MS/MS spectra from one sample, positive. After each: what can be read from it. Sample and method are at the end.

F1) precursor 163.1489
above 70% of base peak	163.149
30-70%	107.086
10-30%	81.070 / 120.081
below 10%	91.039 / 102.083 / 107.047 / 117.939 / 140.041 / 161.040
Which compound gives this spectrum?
Precursor loses C4H8 to 107.086. Small ions: 107.086 C8H11+, 81.070 C6H9+. No confident formula. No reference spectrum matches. Retention time: 40 s.

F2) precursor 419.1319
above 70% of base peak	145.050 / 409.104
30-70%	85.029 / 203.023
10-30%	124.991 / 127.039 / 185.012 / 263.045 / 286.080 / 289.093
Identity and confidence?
Small ions: 127.039 C6H7O3+. No confident formula. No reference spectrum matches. Retention time: 36 s.

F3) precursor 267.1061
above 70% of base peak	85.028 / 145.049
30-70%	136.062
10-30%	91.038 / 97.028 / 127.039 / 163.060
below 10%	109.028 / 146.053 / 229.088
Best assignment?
Tentative composition C10H19O8+. Retention time: 36 s.
Peak assignments: m/z 163.060 C6H11O5+ loss of C4H8O3 | m/z 145.049 C6H9O4+ loss of C4H10O4 | m/z 127.039 C6H7O3+ loss of C4H12O5 | m/z 109.028 C6H5O2+ loss of C4H14O6 | m/z 97.028 C5H5O2+ loss of C5H14O6 | m/z 85.028 C4H5O2+ loss of C6H14O6

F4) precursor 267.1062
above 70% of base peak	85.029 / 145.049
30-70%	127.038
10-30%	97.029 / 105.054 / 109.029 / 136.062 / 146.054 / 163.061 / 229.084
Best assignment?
Tentative composition C10H19O8+. Retention time: 37 s.
Peak assignments: m/z 163.061 C6H11O5+ loss of C4H8O3 | m/z 145.049 C6H9O4+ loss of C4H10O4 | m/z 127.038 C6H7O3+ loss of C4H12O5 | m/z 109.029 C6H5O2+ loss of C4H14O6 | m/z 105.054 C4H9O3+ loss of C6H10O5 | m/z 97.029 C5H5O2+ loss of C5H14O6 | m/z 85.029 C4H5O2+ loss of C6H14O6

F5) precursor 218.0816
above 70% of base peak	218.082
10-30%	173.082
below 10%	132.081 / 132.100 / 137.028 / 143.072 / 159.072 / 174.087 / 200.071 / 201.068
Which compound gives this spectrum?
Tentative composition C12H12NO3+. This scan alone may not settle the call. Retention time: 37 s.

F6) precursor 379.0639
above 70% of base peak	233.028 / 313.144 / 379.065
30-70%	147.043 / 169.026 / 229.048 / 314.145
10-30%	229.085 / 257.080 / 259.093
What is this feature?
Tentative composition C15H21Cl2N2O3S+. This scan alone may not settle the call. Retention time: 40 s.

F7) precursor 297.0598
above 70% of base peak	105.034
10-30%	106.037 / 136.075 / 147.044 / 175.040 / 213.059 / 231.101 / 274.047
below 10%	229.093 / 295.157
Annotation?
Tentative composition C13H13O8+. This scan alone may not settle the call. Retention time: 40 s.
Peak assignments: m/z 175.040 C10H7O3+ loss of C3H6O5 | m/z 147.044 C9H7O2+ loss of C4H6O6 | m/z 105.034 C7H5O+ loss of C6H8O7

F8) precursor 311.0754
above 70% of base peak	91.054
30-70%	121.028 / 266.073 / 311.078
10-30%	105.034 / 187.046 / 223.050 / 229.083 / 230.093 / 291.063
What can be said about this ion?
Tentative composition C14H15O8+. This scan alone may not settle the call. Retention time: 39 s.

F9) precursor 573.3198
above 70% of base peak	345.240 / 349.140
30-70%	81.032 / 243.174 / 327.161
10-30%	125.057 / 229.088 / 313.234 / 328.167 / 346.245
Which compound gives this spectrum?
Tentative composition C34H46NaO6+. Retention time: 39 s.
Peak assignments: m/z 349.140 C20H22NaO4+ | m/z 345.240 C20H34NaO3+ | m/z 327.161 C20H23O4+ | m/z 313.234 C16H34NaO4+ | m/z 243.174 C17H23O+ | m/z 125.057 C5H10NaO2+ | m/z 81.032 C3H6NaO+

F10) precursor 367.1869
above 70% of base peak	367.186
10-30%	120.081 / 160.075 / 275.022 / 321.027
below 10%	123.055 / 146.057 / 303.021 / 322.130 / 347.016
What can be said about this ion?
Tentative composition C18H27N2O6+. This scan alone may not settle the call. Retention time: 38 s.

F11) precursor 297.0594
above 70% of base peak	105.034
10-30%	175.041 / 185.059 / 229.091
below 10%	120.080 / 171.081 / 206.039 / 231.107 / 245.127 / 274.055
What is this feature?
Tentative composition C13H13O8+. This scan alone may not settle the call. Retention time: 39 s.
Peak assignments: m/z 185.059 C12H9O2+ loss of CH4O6 | m/z 105.034 C7H5O+ loss of C6H8O7

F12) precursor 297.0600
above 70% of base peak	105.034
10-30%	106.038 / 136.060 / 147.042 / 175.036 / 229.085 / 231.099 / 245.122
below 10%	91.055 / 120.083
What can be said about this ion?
Tentative composition C13H13O8+. This scan alone may not settle the call. Retention time: 38 s.
Peak assignments: m/z 105.034 C7H5O+ loss of C6H8O7 | m/z 91.055 C7H7+

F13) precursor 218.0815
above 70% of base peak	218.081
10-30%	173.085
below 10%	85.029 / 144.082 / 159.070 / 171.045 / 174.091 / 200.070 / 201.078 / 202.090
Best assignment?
C12H12NO3+; most likely C12H11NO3 as [M+H]+. No structure assigned. Retention time: 35 s.

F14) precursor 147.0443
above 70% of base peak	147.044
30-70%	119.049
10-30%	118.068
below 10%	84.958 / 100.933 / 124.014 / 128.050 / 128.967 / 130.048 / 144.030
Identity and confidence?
Ion formula C9H7O2+; adduct and structure open. Retention time: 40 s.

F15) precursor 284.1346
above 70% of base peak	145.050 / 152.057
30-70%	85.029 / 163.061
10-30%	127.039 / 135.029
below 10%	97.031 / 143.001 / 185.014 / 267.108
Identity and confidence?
C10H22NO8+; most likely C10H18O8 as [M+NH4]+. No structure assigned. This ion alone may not settle the call. Retention time: 36 s.
Peak assignments: m/z 267.108 C10H19O8+ loss of NH3 | m/z 163.061 C6H11O5+ loss of C4H11NO3 | m/z 145.050 C6H9O4+ loss of C4H13NO4 | m/z 135.029 C4H7O5+ loss of C6H15NO3 | m/z 127.039 C6H7O3+ loss of C4H15NO5 | m/z 85.029 C4H5O2+ loss of C6H17NO6

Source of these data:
Organism: Citrus sinensis
Mass spectrometer: maXis 4G
Study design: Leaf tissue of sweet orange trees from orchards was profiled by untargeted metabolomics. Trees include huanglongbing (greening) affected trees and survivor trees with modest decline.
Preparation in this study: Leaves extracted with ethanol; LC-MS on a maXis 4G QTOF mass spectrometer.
Extract: ethanol
Material: leaf
Method: maXis 4G LC-MS
Dataset: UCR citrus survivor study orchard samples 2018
